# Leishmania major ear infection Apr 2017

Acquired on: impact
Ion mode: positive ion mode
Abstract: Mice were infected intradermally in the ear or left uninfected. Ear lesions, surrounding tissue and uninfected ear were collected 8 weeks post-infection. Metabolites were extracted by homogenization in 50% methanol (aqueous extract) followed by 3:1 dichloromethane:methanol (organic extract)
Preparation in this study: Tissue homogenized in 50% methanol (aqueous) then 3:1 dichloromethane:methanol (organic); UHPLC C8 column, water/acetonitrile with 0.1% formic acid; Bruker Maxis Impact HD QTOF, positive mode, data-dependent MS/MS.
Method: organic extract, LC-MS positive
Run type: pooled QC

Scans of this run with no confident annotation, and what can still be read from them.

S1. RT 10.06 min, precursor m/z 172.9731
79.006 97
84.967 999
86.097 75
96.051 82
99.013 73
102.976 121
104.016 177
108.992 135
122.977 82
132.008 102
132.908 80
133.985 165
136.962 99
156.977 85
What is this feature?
Likely inorganic or metal-containing ion. A better scan would help confirm this. Confidence 0.77.

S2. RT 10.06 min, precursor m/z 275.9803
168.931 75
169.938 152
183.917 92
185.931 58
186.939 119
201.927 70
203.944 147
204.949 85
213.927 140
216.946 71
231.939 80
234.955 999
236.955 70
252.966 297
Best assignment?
Likely inorganic or metal-containing ion. A better scan would help confirm this. Confidence 0.78.

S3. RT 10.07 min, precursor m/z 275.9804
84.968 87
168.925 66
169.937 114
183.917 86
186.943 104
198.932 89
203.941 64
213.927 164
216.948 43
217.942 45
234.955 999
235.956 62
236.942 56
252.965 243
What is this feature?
Likely inorganic or metal-containing ion. A better scan would help confirm this. Confidence 0.78.

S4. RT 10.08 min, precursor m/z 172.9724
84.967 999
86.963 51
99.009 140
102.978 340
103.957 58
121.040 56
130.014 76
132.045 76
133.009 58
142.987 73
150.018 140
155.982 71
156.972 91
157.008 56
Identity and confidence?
Likely inorganic or metal-containing ion. A better scan would help confirm this. Confidence 0.78.

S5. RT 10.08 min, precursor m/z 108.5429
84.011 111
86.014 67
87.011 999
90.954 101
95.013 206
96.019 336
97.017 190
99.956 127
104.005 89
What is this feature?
No confident match or formula.

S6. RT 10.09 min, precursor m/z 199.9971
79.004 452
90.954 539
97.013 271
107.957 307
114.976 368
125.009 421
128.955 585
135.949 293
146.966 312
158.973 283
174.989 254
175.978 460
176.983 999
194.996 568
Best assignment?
Likely inorganic or metal-containing ion. Confidence 0.80.

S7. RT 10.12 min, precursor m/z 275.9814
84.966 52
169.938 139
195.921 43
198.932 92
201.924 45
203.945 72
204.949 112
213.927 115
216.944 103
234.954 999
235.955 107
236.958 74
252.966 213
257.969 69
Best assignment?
Likely inorganic or metal-containing ion. Confidence 0.80.

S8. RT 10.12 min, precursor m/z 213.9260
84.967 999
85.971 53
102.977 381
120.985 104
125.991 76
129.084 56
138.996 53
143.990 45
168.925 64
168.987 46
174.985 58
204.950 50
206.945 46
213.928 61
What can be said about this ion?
Likely inorganic or metal-containing ion. A better scan would help confirm this. Confidence 0.78.

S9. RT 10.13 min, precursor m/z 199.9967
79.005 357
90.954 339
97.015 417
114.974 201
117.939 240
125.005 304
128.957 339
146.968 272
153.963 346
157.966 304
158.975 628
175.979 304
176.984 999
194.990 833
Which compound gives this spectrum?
Likely inorganic or metal-containing ion. A better scan would help confirm this. Confidence 0.78.

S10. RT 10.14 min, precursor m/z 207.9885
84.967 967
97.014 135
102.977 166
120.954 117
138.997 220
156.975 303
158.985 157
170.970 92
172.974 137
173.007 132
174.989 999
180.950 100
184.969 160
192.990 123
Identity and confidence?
Likely inorganic or metal-containing ion. A better scan would help confirm this. Confidence 0.78.

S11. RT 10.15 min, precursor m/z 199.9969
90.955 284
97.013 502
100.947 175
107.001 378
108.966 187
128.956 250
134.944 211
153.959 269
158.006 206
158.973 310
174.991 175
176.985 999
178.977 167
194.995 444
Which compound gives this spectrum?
Likely inorganic or metal-containing ion. Confidence 0.80.

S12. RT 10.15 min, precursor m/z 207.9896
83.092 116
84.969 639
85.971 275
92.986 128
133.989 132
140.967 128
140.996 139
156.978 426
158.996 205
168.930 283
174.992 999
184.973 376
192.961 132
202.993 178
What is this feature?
Likely inorganic or metal-containing ion. A better scan would help confirm this. Confidence 0.67.

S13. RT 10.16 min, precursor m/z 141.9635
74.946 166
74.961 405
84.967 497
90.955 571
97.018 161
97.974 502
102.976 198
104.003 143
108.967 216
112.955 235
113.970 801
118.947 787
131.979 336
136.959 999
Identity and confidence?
Likely inorganic or metal-containing ion. Confidence 0.80.

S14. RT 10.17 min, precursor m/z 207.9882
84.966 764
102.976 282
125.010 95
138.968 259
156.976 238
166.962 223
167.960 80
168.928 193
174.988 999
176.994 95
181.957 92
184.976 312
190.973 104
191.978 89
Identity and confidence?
Likely inorganic or metal-containing ion. A better scan would help confirm this. Confidence 0.77.

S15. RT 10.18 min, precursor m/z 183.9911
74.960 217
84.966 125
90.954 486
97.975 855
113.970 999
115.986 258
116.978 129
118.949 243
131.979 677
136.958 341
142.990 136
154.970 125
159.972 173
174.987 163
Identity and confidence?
Likely inorganic or metal-containing ion. Confidence 0.80.

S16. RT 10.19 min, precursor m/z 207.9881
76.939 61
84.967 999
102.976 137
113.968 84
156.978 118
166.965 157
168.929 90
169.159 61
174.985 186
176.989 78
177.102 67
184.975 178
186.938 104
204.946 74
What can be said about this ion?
Likely inorganic or metal-containing ion. A better scan would help confirm this. Confidence 0.76.

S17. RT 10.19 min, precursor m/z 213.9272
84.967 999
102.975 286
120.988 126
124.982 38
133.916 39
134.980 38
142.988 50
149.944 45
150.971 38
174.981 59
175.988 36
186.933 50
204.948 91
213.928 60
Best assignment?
Likely inorganic or metal-containing ion. Confidence 0.80.

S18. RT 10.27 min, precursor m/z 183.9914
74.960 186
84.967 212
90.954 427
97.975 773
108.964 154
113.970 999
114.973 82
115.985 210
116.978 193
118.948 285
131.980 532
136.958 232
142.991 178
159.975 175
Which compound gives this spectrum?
Likely inorganic or metal-containing ion. Confidence 0.80.

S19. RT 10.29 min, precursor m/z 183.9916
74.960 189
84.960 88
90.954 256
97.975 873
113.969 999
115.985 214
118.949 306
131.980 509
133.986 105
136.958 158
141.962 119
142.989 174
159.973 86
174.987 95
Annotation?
Likely inorganic or metal-containing ion. Confidence 0.80.

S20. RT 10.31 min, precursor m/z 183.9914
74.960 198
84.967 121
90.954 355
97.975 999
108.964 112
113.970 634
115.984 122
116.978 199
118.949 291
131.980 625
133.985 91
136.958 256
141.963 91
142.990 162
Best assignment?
Likely inorganic or metal-containing ion. Confidence 0.80.

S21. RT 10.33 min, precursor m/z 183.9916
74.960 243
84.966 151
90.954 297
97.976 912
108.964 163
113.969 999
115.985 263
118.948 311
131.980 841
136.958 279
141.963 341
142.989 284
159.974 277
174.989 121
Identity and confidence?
Likely inorganic or metal-containing ion. Confidence 0.80.

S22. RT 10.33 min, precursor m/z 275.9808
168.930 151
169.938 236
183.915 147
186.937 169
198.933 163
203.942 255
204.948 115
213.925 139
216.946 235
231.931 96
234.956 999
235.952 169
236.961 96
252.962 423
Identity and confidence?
Likely inorganic or metal-containing ion. A better scan would help confirm this. Confidence 0.78.

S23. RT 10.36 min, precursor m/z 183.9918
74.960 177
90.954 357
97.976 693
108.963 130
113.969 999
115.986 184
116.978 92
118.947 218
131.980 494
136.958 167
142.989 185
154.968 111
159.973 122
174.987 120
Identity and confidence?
Likely inorganic or metal-containing ion. Confidence 0.80.

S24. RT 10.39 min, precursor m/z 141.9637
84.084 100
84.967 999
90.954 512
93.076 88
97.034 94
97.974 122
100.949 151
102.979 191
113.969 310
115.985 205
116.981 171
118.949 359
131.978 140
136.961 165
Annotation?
Likely inorganic or metal-containing ion. Confidence 0.80.

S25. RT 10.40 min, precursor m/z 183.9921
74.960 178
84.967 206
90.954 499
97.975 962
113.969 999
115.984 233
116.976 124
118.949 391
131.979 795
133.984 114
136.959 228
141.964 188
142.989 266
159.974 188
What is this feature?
Likely inorganic or metal-containing ion. Confidence 0.80.

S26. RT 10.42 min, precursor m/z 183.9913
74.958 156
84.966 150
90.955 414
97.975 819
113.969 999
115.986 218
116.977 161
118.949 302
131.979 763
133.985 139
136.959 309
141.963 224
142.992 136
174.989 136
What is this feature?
Likely inorganic or metal-containing ion. Confidence 0.80.

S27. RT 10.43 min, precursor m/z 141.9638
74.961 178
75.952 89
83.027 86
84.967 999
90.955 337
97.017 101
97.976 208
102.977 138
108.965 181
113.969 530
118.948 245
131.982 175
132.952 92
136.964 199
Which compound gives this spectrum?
Likely inorganic or metal-containing ion. Confidence 0.80.

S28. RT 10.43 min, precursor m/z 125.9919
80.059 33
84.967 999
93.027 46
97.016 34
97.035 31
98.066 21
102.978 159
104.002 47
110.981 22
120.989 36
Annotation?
Likely inorganic or metal-containing ion. Confidence 0.80.

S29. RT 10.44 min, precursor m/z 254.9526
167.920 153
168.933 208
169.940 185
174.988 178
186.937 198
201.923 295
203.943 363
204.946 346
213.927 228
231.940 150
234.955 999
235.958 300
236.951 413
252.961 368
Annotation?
Likely inorganic or metal-containing ion. A better scan would help confirm this. Confidence 0.78.
